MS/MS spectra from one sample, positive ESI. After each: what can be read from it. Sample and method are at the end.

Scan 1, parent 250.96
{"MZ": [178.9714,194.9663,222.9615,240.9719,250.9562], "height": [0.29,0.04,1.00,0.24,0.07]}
Likely inorganic or metal-containing ion. It comes off at 5.2 min.

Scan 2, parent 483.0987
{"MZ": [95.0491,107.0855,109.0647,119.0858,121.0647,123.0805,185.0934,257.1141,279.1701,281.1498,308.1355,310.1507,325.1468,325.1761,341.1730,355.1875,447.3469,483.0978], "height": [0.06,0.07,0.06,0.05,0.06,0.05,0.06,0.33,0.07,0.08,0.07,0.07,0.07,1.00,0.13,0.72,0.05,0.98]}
Fragments with one fitting formula: 123.0805 C8H11O+, 107.0855 C8H11+, 95.0491 C6H7O+. It comes off at 5.2 min.

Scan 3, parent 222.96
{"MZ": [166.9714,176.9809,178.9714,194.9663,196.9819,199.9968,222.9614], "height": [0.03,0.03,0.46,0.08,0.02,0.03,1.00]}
Likely inorganic or metal-containing ion. It comes off at 5.2 min.

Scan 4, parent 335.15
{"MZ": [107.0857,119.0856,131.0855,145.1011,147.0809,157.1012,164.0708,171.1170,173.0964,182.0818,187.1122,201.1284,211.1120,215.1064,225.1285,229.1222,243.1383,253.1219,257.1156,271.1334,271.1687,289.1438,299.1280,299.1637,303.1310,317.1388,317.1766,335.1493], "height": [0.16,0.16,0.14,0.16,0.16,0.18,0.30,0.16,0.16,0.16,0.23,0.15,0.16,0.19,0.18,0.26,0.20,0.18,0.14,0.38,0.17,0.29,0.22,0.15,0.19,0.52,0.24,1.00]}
Fragments with one fitting formula: 171.1170 C13H15+, 157.1012 C12H13+, 145.1011 C11H13+, 131.0855 C10H11+, 119.0856 C9H11+, 107.0857 C8H11+. It comes off at 5.2 min.

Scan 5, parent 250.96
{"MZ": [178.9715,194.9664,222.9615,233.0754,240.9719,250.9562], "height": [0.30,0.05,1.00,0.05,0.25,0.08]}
Likely inorganic or metal-containing ion. It comes off at 5.3 min.

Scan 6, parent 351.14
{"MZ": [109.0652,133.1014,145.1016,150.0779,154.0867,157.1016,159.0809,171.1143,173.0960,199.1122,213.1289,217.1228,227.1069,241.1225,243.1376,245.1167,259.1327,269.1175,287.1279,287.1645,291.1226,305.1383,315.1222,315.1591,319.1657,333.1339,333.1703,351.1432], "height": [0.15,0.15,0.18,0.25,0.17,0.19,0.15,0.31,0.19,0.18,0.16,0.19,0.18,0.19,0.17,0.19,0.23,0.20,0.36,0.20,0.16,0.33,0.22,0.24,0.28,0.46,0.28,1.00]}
Likely calcium adduct ion: CaC18H28O2Cl+. It comes off at 5.3 min.

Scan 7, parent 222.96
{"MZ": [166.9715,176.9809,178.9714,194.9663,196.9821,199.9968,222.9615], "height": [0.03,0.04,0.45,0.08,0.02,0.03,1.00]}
Likely inorganic or metal-containing ion. It comes off at 5.3 min.

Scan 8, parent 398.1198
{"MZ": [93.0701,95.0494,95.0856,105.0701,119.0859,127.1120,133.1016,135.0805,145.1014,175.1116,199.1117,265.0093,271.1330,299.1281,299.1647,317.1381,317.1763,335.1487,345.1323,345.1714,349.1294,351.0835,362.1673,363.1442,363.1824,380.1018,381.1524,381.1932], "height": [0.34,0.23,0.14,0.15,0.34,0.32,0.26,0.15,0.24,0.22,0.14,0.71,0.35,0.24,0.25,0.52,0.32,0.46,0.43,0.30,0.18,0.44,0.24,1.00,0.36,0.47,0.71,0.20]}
Fragments with one fitting formula: 145.1014 C11H13+, 135.0805 C9H11O+, 133.1016 C10H13+, 127.1120 C8H15O+, 119.0859 C9H11+, 105.0701 C8H9+, 95.0856 C7H11+, 95.0494 C6H7O+, 93.0701 C7H9+. It comes off at 5.4 min.

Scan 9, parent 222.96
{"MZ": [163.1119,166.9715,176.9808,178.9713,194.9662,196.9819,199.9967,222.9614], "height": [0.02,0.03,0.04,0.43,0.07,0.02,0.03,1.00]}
Likely inorganic or metal-containing ion. It comes off at 5.4 min.

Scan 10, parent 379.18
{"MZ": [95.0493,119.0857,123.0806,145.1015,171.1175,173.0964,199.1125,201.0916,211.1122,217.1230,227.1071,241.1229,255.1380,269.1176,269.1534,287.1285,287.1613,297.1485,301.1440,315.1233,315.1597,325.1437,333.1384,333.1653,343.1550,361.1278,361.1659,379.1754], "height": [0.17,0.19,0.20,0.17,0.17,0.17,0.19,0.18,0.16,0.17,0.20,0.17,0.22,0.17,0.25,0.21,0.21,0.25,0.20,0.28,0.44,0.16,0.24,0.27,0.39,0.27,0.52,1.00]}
Likely calcium adduct ion: CaC16H34NO4Cl+. It comes off at 5.5 min.

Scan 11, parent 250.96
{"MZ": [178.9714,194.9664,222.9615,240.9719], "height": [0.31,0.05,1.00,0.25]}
Likely inorganic or metal-containing ion. It comes off at 5.5 min.

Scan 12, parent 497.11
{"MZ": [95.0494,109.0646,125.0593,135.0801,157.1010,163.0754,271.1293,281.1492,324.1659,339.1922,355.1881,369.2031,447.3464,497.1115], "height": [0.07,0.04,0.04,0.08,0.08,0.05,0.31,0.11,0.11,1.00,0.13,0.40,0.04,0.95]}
Fragments with one fitting formula: 157.1010 C12H13+, 95.0494 C6H7O+. It comes off at 5.5 min.

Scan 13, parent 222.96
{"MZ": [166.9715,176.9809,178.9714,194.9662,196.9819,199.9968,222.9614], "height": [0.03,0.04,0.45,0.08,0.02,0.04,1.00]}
Likely inorganic or metal-containing ion. It comes off at 5.5 min.

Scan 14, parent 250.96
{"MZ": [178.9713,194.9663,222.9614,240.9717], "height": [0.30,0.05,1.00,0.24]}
Likely inorganic or metal-containing ion. It comes off at 5.6 min.

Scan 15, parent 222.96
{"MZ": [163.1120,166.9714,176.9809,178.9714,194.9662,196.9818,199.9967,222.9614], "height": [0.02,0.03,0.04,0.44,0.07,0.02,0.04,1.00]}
Likely inorganic or metal-containing ion. It comes off at 5.6 min.

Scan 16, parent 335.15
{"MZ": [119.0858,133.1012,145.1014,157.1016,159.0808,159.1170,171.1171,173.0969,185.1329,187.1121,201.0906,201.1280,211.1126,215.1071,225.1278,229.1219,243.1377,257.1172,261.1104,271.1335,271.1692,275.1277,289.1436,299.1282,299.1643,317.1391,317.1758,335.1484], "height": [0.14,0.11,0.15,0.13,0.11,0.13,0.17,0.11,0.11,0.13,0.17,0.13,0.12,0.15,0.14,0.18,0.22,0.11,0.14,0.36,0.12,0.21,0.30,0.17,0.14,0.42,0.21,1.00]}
Fragments with one fitting formula: 171.1171 C13H15+, 159.1170 C12H15+, 157.1016 C12H13+, 145.1014 C11H13+, 133.1012 C10H13+, 119.0858 C9H11+. It comes off at 5.7 min.

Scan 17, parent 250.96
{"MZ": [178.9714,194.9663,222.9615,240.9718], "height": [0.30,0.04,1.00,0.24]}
Likely inorganic or metal-containing ion. It comes off at 5.7 min.

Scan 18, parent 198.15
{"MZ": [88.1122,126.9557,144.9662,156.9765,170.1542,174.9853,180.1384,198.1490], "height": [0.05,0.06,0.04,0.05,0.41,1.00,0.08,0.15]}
Fragments with one fitting formula: 170.1542 C10H20NO+, 88.1122 C5H14N+. It comes off at 5.7 min.

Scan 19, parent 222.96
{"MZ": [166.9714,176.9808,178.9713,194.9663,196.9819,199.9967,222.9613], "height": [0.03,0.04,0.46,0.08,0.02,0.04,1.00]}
Likely inorganic or metal-containing ion. It comes off at 5.7 min.

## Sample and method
Organism listed for the study: Pseudonitzschia
Acquired on: Q-Exactive
Preparation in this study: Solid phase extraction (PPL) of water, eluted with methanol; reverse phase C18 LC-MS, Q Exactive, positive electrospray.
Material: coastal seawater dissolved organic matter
Setting: coastal seawater site
Extract: unfiltered
Project: Pseudonitzschia Metabolomes
MassIVE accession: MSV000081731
